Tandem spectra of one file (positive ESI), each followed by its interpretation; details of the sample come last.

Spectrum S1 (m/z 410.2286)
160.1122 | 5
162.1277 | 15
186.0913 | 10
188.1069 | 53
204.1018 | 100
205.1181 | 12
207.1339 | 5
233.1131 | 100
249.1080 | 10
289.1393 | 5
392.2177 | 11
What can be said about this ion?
Mass differences fit H2O to 392.2177. Fragments with one fitting formula: 162.1277 C11H16N+, 160.1122 C11H14N+. Formula candidates: C20H32N3O6+ 0.47. Elutes at 7.9 min.

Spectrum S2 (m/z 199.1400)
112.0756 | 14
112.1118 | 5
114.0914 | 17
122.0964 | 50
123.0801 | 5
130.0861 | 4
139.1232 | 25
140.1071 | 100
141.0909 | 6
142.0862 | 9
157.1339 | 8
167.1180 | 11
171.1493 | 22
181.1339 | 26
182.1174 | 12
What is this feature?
No annotation. Elutes at 10.4 min.

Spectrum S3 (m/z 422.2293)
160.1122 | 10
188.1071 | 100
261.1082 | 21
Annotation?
Formula candidates: C19H37NO7P+ 0.64; C21H32N3O6+ 0.29. Top candidate: [M+H]+ of C19H36NO7P. If C19H37NO7P+: assigned ions: 261.1082 C8H22O7P+, 188.1071 C12H14NO+, 160.1122 C11H14N+. Elutes at 7.9 min.

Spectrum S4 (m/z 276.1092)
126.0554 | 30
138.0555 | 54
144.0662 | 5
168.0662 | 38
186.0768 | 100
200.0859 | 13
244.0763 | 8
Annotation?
[M+H-H2O]+ of C11H19NO8; probably N-Acetylmuramic Acid, CC(=O)NC1C(O)OC(CO)C(O)C1OC(C)C(=O)O or a near isomer. Likely class: Organooxygen compounds. Elutes at 6.1 min.
Ranked candidates: N-Acetylmuramic Acid, CC(=O)NC1C(O)OC(CO)C(O)C1OC(C)C(=O)O as [M+H-H2O]+ 36%; CC(O)=NC1C2OCC(O2)C(O)C1OC(C)C(=O)O as [M+H]+ 13%; not listed 51%
Annotated peaks: 186.0768: C8H12NO4+ (C3H6O3 lost); 168.0662: C8H10NO3+; 144.0662: C6H10NO3+; 138.0555: C7H8NO2+; 126.0554: C6H8NO2+

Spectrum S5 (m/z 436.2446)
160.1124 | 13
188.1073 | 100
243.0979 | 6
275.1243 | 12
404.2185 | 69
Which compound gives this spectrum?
Mass differences fit CH4O to 404.2185. Fragments with one fitting formula: 160.1124 C11H14N+. Formula candidates: C20H39NO7P+ 0.41; C22H34N3O6+ 0.24. Elutes at 7.9 min.

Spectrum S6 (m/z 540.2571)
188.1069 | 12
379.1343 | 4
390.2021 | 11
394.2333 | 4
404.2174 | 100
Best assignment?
Formula candidates: C28H39NNaO8+ 0.12. Elutes at 8.5 min.

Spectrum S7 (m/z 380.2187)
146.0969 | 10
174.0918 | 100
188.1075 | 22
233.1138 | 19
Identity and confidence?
Fragments with one fitting formula: 146.0969 C10H12N+. Formula candidates: C19H30N3O5+ 0.40. Elutes at 6.9 min.

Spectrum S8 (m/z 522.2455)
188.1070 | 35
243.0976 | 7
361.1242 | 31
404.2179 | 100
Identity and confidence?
Formula candidates: C23H41NO10P+ 0.31; C28H37NNaO7+ 0.11. Elutes at 9.2 min.

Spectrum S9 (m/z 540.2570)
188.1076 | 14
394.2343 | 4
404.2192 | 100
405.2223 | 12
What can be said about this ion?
Formula candidates: C28H39NNaO8+ 0.10. Elutes at 7.2 min.

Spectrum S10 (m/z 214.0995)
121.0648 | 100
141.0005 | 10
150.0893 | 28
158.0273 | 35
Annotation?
Best ion formula, uncertain: C11H17ClNO+. Elutes at 9.5 min.
Annotated peaks: 121.0648: C8H9O+ (C3H8ClN lost)

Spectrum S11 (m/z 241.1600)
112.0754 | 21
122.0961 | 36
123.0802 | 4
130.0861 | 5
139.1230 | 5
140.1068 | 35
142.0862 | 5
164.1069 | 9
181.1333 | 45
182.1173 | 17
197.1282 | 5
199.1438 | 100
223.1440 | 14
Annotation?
Unknown. Elutes at 10.2 min.

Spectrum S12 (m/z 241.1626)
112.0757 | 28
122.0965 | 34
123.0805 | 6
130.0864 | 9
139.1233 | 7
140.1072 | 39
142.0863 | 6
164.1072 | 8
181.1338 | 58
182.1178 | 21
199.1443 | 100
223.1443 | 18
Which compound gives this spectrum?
Unknown. Elutes at 9.0 min.

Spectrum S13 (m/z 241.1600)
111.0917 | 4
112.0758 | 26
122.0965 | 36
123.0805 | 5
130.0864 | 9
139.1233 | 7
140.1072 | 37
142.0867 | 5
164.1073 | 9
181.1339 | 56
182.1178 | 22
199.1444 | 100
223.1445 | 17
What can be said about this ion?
Unassigned. Elutes at 9.3 min.

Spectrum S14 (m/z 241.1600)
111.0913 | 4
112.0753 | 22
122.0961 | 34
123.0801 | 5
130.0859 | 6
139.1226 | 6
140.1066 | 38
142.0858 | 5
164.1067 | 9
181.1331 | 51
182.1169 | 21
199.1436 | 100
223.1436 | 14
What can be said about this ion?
Unknown. Elutes at 8.6 min.

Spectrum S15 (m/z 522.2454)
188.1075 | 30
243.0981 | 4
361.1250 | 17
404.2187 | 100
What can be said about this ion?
Formula candidates: C23H41NO10P+ 0.18. Elutes at 8.7 min.

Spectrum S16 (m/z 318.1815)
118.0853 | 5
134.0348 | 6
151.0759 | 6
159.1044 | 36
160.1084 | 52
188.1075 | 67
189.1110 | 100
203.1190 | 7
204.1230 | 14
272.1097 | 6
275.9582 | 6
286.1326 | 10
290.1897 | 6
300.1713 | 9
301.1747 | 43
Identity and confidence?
Formula candidates: C17H24N3O3+ 0.89. Top candidate: [M+H]+ of C17H23N3O3. If C17H24N3O3+: peaks explained: 300.1713 C17H22N3O2+, 203.1190 C12H15N2O+, 188.1075 C12H14NO+, 160.1084 C6H14N3O2+, 151.0759 C9H11O2+, 134.0348 C6H4N3O+, 118.0853 C5H12NO2+. Elutes at 8.9 min.

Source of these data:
Sample origin: Actinomycetes
Study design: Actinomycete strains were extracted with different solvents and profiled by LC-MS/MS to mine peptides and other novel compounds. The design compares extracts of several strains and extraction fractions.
Preparation in this study: Actinomycete culture extracts (ethyl acetate, DCM/MeOH and other fractions); UltiMate 3000 UPLC with Bruker Maxis Q-TOF, ESI.
Extract: dichloromethane/methanol
Study: T ISH SEVEN STRAIN MODELLING
Accession: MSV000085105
